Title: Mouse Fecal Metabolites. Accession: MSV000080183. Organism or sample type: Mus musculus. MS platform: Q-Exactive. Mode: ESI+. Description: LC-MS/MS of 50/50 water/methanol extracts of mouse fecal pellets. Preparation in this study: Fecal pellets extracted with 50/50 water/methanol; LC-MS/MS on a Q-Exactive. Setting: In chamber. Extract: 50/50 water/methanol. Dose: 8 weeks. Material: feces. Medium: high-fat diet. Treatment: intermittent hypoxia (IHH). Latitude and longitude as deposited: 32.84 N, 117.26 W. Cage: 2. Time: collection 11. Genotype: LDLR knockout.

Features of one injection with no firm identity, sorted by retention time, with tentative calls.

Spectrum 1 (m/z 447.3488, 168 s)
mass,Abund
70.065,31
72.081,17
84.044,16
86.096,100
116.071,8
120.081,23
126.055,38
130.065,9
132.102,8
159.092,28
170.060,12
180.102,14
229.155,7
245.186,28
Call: Small ions: 159.092 C10H11N2+, 130.065 C9H8N+, 120.081 C8H10N+, 116.071 C5H10NO2+, 86.096 C5H12N+, 84.044 C4H6NO+, 72.081 C4H10N+, 70.065 C4H8N+. Commonly read as 159.092 (tryptophan immonium), 120.081 (phenylalanine immonium), 86.096 (leucine or isoleucine immonium), though other structures fit. No confident formula. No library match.

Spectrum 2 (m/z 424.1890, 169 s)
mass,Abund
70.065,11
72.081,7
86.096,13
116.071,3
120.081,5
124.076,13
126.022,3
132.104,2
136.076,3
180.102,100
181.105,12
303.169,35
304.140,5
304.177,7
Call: Small ions: 120.081 C8H10N+, 86.096 C5H12N+, 72.081 C4H10N+, 70.065 C4H8N+. Formula candidates: C20H30N3O5S+ (score 0.08, explains 93%). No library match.

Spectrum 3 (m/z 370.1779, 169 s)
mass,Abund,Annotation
70.065,59,C4H8N+
72.081,26,C4H10N+
86.096,89,C5H12N+
103.039,18,C4H7O3+
107.085,13,C8H11+
116.071,27,C5H10NO2+
120.081,100,C8H10N+
126.022,30,
151.075,49,C9H11O2+
157.134,18,C8H17N2O+
166.086,26,C9H12NO2+
177.102,56,C10H13N2O+
187.112,13,C13H15O+
247.132,24,C15H19O3+
Call: [M+H]+ of C20H23N3O4; a weak lead is Gly-Phe-Phe, NCC(=O)NC(Cc1ccccc1)C(=O)NC(Cc1ccccc1)C(=O)O or something close to it. Class: Carboxylic acids and derivatives.
Chance of each structure for C20H23N3O4 [M+H]+: Gly-Phe-Phe, NCC(=O)NC(Cc1ccccc1)C(=O)NC(Cc1ccccc1)C(=O)O 0.61 | Phe-Gly-Phe, NC(Cc1ccccc1)C(=O)NCC(=O)NC(Cc1ccccc1)C(=O)O 0.05 | not listed 0.34

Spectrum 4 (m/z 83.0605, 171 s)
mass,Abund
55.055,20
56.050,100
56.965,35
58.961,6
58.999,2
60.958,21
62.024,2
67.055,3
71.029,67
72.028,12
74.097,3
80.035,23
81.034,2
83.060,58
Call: Ion formula C4H7N2+; adduct and structure open. This scan alone may not settle the call.

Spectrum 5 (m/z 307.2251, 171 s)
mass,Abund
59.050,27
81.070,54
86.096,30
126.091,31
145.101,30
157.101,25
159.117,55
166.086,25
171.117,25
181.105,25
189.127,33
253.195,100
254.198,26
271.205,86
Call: Neutral losses: 2 H2O to 271.205, 3 H2O to 253.195. Small ions: 159.117 C12H15+, 145.101 C11H13+, 86.096 C5H12N+, 81.070 C6H9+, 59.050 C3H7O+. Commonly read as 86.096 (leucine or isoleucine immonium), though other structures fit. No confident formula. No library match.

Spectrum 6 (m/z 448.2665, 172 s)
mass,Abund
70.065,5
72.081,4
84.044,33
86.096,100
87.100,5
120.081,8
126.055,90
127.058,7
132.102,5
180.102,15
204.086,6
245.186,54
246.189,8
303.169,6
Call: Neutral losses: C8H13NO5 to 245.186. Small ions: 120.081 C8H10N+, 86.096 C5H12N+, 84.044 C4H6NO+. Commonly read as 86.096 (leucine or isoleucine immonium), 84.044 (glutamate or glutamine fragment), though other structures fit. No confident formula. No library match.

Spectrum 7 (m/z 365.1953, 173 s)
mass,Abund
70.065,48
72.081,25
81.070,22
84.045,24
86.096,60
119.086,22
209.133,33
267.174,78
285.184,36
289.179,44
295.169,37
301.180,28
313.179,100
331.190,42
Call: Neutral losses: CH2O2 + H2O to 301.180. Small ions: 119.086 C9H11+, 86.096 C5H12N+, 84.045 C4H6NO+, 81.070 C6H9+, 72.081 C4H10N+, 70.065 C4H8N+. Commonly read as 86.096 (leucine or isoleucine immonium), 84.045 (glutamate or glutamine fragment), 70.065 (proline immonium), though other structures fit. No confident formula. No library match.

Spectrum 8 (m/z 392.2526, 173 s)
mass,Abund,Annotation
70.065,5,C4H8N+
71.086,5,C5H11+
84.044,5,C4H6NO+
86.096,100,C5H12N+
87.100,6,
120.081,39,C8H10N+
149.023,30,C8H5O3+
150.027,5,
166.086,5,C9H12NO2+
199.181,23,C11H23N2O+
227.175,8,C12H23N2O2+
233.165,16,C14H21N2O+
261.159,6,C15H21N2O2+
279.170,9,C15H23N2O3+
Call: [M+H]+ of C21H33N3O4; a weak lead is Leu-Phe-Ile, CCC(C)C(NC(=O)C(Cc1ccccc1)NC(=O)C(N)CC(C)C)C(=O)O or something close to it.
Chance of each structure for C21H33N3O4 [M+H]+: Ile-Phe-Ile, CCC(C)C(N)C(=O)NC(Cc1ccccc1)C(=O)NC(C(=O)O)C(C)CC 0.09 | Leu-Phe-Ile, CCC(C)C(NC(=O)C(Cc1ccccc1)NC(=O)C(N)CC(C)C)C(=O)O 0.07 | Leu-Phe-Leu, CC(C)CC(N)C(=O)NC(Cc1ccccc1)C(=O)NC(CC(C)C)C(=O)O 0.05 | Ile-Phe-Leu, CCC(C)C(N)C(=O)NC(Cc1ccccc1)C(=O)NC(CC(C)C)C(=O)O 0.03 | not listed 0.76

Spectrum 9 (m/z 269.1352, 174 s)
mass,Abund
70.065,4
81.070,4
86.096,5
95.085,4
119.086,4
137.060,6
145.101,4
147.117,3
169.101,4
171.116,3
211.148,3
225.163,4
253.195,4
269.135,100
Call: Small ions: 171.116 C13H15+, 169.101 C13H13+, 145.101 C11H13+, 119.086 C9H11+, 95.085 C7H11+, 81.070 C6H9+, 70.065 C4H8N+. Commonly read as 70.065 (proline immonium), though other structures fit. No confident formula. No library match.

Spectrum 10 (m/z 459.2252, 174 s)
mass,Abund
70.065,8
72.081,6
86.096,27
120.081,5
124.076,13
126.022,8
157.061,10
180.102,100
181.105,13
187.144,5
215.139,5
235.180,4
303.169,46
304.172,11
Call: Small ions: 157.061 C6H9N2O3+, 86.096 C5H12N+, 72.081 C4H10N+, 70.065 C4H8N+. Commonly read as 86.096 (leucine or isoleucine immonium), though other structures fit. No confident formula. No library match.

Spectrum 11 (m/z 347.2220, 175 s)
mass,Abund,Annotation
81.070,28,C6H9+
107.085,32,C8H11+
145.101,34,C11H13+
147.117,27,C11H15+
159.117,55,C12H15+
161.132,26,C12H17+
203.107,32,C13H15O2+
265.199,29,
283.173,57,
311.199,78,C21H27O2+ (loss of 2 H2O)
313.179,40,C20H25O3+ (loss of CH6O)
329.177,36,
329.216,100,
330.219,28,
Call: Likely formula C21H30O4 ([M+H]+, ion C21H31O4+).

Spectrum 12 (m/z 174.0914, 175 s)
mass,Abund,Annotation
70.065,2,C4H8N+
86.096,3,
91.054,3,C7H7+ (loss of C4H5NO)
105.071,2,
119.086,3,C9H11+ (loss of C2HNO)
129.072,2,
131.087,2,
133.101,2,
146.060,45,C9H8NO+ (loss of C2H4)
147.063,6,
147.117,3,
157.101,7,
159.078,2,
174.091,100,C11H12NO+ precursor
Call: Likely formula C11H11NO ([M+H]+, ion C11H12NO+).

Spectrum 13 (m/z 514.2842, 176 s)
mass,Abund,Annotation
70.065,31,C4H8N+
72.081,14,C4H10N+
86.096,51,C5H12N+
120.081,15,C8H10N+
126.022,100,C2H8NO3S+
208.064,24,C7H14NO4S+
227.143,13,C16H19O+
229.156,22,
335.236,41,C24H31O+
336.240,13,
353.247,45,C24H33O2+
460.252,14,C26H38NO4S+ (loss of 3 H2O)
478.262,34,C26H40NO5S+ (loss of 2 H2O)
479.266,13,
Call: Likely formula C26H43NO7S ([M+H]+, ion C26H44NO7S+). Class: Steroids and steroid derivatives.
Chance of each structure for C26H43NO7S [M+H]+: 7-oxo-taurodeoxycholate, CC(CCC(=O)NCCS(=O)(=O)O)C1CCC2C3C(=O)CC4CC(O)CCC4(C)C3CC(O)C12C 0.11 | CC(CCC(=O)NCCS(=O)(=O)O)C1CCC2C3C(=O)C(O)C4CC(O)CCC4(C)C3CCC12C (in silico) 0.06 | not listed 0.83

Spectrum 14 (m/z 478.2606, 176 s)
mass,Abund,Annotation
86.096,15,C5H12N+
119.086,11,C9H11+
126.022,100,C2H8NO3S+
133.101,12,C10H13+
159.117,10,C12H15+
208.064,20,C7H14NO4S+
211.148,10,C16H19+
225.164,10,C17H21+
229.158,13,C16H21O+
243.174,14,C17H23O+
335.236,23,C24H31O+
353.247,31,C24H33O2+
354.251,11,
478.262,22,C26H40NO5S+ precursor
Call: [M+H-2H2O]+ of C26H43NO7S; probably CC(CCC(=O)NCCS(=O)(=O)O)C1CCC2C3C(O)CC4CC(=O)CCC4(C)C3CC(O)C12C or a near isomer. Class: Steroids and steroid derivatives.

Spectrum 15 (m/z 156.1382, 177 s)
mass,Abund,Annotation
55.055,3,
57.070,21,C4H9+ (loss of C5H9NO)
72.081,100,C4H10N+ (loss of C5H8O)
73.084,5,
86.096,4,C5H12N+ (loss of C4H6O)
97.008,4,
106.992,4,
110.071,3,
112.112,3,
125.003,11,
Call: Likely formula C9H17NO ([M+H]+, ion C9H18NO+).

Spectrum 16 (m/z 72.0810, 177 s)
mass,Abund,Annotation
53.039,3,
55.055,94,C4H7+ (loss of NH3)
56.050,7,C3H6N+ (loss of CH4)
56.058,5,
57.058,26,
59.521,3,
68.527,2,
72.081,100,C4H10N+ precursor
Call: Tentative composition C4H10N+.

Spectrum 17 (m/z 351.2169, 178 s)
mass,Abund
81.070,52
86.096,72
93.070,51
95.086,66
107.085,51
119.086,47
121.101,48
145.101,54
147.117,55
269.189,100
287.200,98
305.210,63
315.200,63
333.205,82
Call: Small ions: 147.117 C11H15+, 145.101 C11H13+, 121.101 C9H13+, 119.086 C9H11+, 107.085 C8H11+, 95.086 C7H11+, 93.070 C7H9+, 86.096 C5H12N+, 81.070 C6H9+. Commonly read as 86.096 (leucine or isoleucine immonium), though other structures fit. No confident formula. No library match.

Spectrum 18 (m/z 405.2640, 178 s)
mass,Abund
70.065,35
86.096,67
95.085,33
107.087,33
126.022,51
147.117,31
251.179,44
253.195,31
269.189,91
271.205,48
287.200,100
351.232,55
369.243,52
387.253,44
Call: Neutral losses: H2O to 387.253, 2 H2O to 369.243, 3 H2O to 351.232. Small ions: 147.117 C11H15+, 95.085 C7H11+, 86.096 C5H12N+, 70.065 C4H8N+. Commonly read as 86.096 (leucine or isoleucine immonium), 70.065 (proline immonium), though other structures fit. No confident formula. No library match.

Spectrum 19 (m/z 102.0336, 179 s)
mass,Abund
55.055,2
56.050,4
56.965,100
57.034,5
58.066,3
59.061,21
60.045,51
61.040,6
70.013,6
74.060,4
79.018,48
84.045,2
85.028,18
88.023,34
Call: No confident formula. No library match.

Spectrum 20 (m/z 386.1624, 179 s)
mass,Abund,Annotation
126.022,9,C2H8NO3S+
147.081,2,
165.091,100,C10H13O2+
166.094,12,
234.079,13,C9H16NO4S+
243.137,3,
261.148,9,C16H21O3+
275.163,2,
316.190,3,
386.163,3,C18H28NO6S+ precursor
Call: [M+H]+ of C18H27NO6S; best candidate, uncertain: alpha-CEHC taurine, Cc1c(C)c2c(c(C)c1O)CCC(C)(CCC(=O)NCCS(=O)(=O)O)O2. Class: Benzopyrans.
Chance of each structure for C18H27NO6S [M+H]+: alpha-CEHC taurine, Cc1c(C)c2c(c(C)c1O)CCC(C)(CCC(=O)NCCS(=O)(=O)O)O2 0.68 | not listed 0.32

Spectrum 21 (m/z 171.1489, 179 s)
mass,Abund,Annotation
55.055,9,C4H7+
69.071,5,C5H9+
72.045,56,C3H6NO+ (loss of C6H13N)
83.085,16,C6H11+ (loss of C3H8N2O)
86.097,6,C5H12N+ (loss of C4H7NO)
89.071,90,C3H9N2O+ (loss of C6H10)
90.075,4,
107.087,4,
109.103,5,
122.021,7,
126.093,4,
148.979,9,
150.016,9,
171.149,100,C9H19N2O+ precursor
Call: [M+H]+ of C9H18N2O; best candidate, uncertain: 3-Cyclohexyl-1,1-dimethylurea, CN(C)C(=O)NC1CCCCC1.
Chance of each structure for C9H18N2O [M+H]+: 3-Cyclohexyl-1,1-dimethylurea, CN(C)C(=O)NC1CCCCC1 0.62 | not listed 0.38

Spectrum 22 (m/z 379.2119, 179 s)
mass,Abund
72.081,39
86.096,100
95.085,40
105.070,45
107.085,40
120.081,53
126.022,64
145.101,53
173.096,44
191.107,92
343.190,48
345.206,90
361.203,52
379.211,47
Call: Neutral losses: H2O to 361.203, 2 H2O to 343.190. Small ions: 145.101 C11H13+, 120.081 C8H10N+, 107.085 C8H11+, 105.070 C8H9+, 95.085 C7H11+, 86.096 C5H12N+, 72.081 C4H10N+. Commonly read as 120.081 (phenylalanine immonium), 86.096 (leucine or isoleucine immonium), though other structures fit. Formula candidates: C22H27N4O2+ (score 0.28, explains 96%). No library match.

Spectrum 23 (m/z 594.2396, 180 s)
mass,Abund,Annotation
126.022,100,C2H8NO3S+
208.064,50,C7H14NO4S+
209.132,12,C16H17+
227.143,21,C16H19O+
235.148,17,C18H19+
253.158,16,C18H21O+
317.225,25,C24H29+
335.236,96,C24H31O+
336.239,27,
353.247,20,C24H33O2+
460.251,42,C22H38NO9+
461.255,15,
478.262,67,C22H40NO10+
479.265,21,
Call: Likely formula C26H43NO10S2 ([M+H]+, ion C26H44NO10S2+). Class: Steroids and steroid derivatives.

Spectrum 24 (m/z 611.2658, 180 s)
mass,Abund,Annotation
126.022,72,C2H8NO3S+
208.064,41,C7H14NO4S+
227.143,20,C16H19O+
235.148,15,
253.158,17,
317.226,26,
335.236,100,
336.240,27,
353.247,19,
460.251,53,C22H38NO9+
461.255,17,
478.262,96,C22H40NO10+
479.265,31,
514.284,33,C26H44NO7S+ (loss of H3NO3S)
Call: Likely formula C26H43NO10S2 ([M+NH4]+, ion C26H47N2O10S2+). Class: Steroids and steroid derivatives.

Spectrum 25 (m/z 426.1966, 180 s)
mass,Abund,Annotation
70.065,15,C4H8N+
86.096,21,C5H12N+
95.086,13,C7H11+
97.102,11,C7H13+
121.103,12,
126.022,23,C2H8NO3S+
149.096,13,C10H13O+
165.091,100,C10H13O2+
166.096,11,
177.094,13,C8H17O2S+
203.107,48,C13H15O2+
219.101,9,C13H15O3+
301.179,30,C19H25O3+
426.196,10,C21H32NO6S+ precursor
Call: Tentative composition C21H32NO6S+.

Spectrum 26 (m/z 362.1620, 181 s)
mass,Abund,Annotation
81.070,18,C6H9+
86.096,15,C5H12N+
95.085,19,C7H11+
107.086,16,C8H11+
121.101,18,C9H13+
126.022,27,C2H8NO3S+
135.081,16,C9H11O+
149.096,14,C10H13O+
163.148,17,C12H19+
191.143,55,C13H19O+
219.138,100,C14H19O2+
220.141,18,
221.153,17,C14H21O2+
344.152,17,C16H26NO5S+ (loss of H2O)
Call: Tentative composition C16H28NO6S+.

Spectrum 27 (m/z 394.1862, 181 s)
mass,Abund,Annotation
70.065,41,
72.081,30,
81.070,23,C6H9+
86.096,91,
95.086,31,C7H11+
116.071,59,
120.081,59,
126.022,100,
137.060,32,C8H9O2+
163.075,48,C10H11O2+
175.075,83,C11H11O2+
235.096,63,C13H15O4+
271.124,22,
334.167,32,
Call: Ion formula C20H28NO7+; adduct and structure open. This scan alone may not settle the call.

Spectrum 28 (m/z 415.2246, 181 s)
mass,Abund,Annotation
70.065,27,C4H8N+
72.081,60,C4H10N+
86.096,100,C5H12N+
126.022,31,
137.060,19,C8H9O2+
159.094,16,
170.060,13,C11H8NO+
220.133,44,C13H18NO2+
237.160,33,C13H21N2O2+
250.144,24,C14H20NO3+
258.164,21,
267.175,26,C19H23O+
291.123,24,C16H19O5+
415.224,24,C23H31N2O5+ precursor
Call: Tentative composition C23H31N2O5+. This scan alone may not settle the call.

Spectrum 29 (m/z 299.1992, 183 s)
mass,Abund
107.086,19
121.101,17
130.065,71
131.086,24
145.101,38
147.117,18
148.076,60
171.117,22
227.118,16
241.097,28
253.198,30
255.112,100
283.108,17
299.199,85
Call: Small ions: 171.117 C13H15+, 147.117 C11H15+, 145.101 C11H13+, 131.086 C10H11+, 121.101 C9H13+, 107.086 C8H11+. No confident formula. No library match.
